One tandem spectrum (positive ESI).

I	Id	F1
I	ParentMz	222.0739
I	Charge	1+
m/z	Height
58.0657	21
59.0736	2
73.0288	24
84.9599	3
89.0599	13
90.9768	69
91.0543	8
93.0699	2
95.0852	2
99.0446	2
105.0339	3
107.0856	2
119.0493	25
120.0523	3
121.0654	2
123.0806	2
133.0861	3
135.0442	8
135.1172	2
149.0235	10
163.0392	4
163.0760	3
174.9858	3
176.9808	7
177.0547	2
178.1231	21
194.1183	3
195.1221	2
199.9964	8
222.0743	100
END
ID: Ion formula probably C9H13NNaO4+. This scan alone may not settle the call. Observed at 40 s.
Peak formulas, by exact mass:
  58.0657: C3H8N+
  73.0288: C3H5O2+
  89.0599: C4H9O2+
  91.0543: C7H7+
  119.0493: C8H7O+
  135.0442: C8H7O2+
  149.0235: C8H5O3+
  163.0392: C9H7O3+
  222.0743: C9H13NNaO4+ precursor

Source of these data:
Species: Homo sapiens
Instrument: Q Exactive
Sample: run type: standard; method: C18 reverse phase, positive ESI, Q Exactive; extract: ethanol-water (9:1)
